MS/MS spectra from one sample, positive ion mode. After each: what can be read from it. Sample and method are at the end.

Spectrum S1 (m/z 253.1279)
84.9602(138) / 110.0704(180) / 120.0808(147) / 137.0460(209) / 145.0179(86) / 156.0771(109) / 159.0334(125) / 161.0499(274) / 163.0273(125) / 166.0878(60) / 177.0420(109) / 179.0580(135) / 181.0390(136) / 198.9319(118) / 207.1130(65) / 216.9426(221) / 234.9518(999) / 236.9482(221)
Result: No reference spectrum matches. Formula: undetermined. Small ions: 156.0771 C6H10N3O2+, 137.0460 C5H5N4O+, 120.0808 C8H10N+. Retention 2.2 min.

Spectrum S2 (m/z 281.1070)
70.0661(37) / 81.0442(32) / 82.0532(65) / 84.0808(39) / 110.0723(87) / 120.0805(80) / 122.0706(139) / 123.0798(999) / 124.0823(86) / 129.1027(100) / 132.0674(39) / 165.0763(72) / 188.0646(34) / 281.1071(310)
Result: [M+H]+ of C12H16N4O2S; best candidate, uncertain: Cc1ncc(Cn2c(C)c(CCO)sc2=O)c(N)n1. A better scan would help confirm this. Retention 2.5 min.
Possible structures for C12H16N4O2S [M+H]+ (probability): 59% Cc1ncc(Cn2c(C)c(CCO)sc2=O)c(N)n1 | 41% something else
Assigned peaks: 110.0723: C5H8N3+ (C7H9NO2S lost) | 120.0805: C8H10N+ (C4H7N3O2S lost) | 123.0798: C6H9N3+• | 129.1027: C6H13N2O+ (C6H4N2OS lost) | 281.1071: C12H17N4O2S+ (precursor)

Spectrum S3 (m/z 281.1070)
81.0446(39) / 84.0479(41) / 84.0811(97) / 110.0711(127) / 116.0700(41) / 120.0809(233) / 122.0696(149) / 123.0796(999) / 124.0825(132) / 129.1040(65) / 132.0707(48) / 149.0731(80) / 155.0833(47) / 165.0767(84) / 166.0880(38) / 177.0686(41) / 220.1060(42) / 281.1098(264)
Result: [M+H]+ of C12H16N4O2S; best candidate, uncertain: Cc1ncc(Cn2c(C)c(CCO)sc2=O)c(N)n1. A better scan would help confirm this. Retention 2.5 min.
Possible structures for C12H16N4O2S [M+H]+ (probability): 60% Cc1ncc(Cn2c(C)c(CCO)sc2=O)c(N)n1 | 40% something else
Assigned peaks: 84.0811: C5H10N+ (C7H7N3O2S lost) | 110.0711: C5H8N3+ (C7H9NO2S lost) | 120.0809: C8H10N+ (C4H7N3O2S lost) | 123.0796: C6H9N3+• | 165.0767: C7H9N4O+ (C5H8OS lost) | 281.1098: C12H17N4O2S+ (precursor)

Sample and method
Source: Mus musculus
Acquired on: maXis
Study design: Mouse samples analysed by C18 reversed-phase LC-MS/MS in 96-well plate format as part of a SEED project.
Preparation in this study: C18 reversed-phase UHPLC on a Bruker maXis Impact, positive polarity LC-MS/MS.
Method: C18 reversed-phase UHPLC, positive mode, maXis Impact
Dataset: SEED - select analysis files
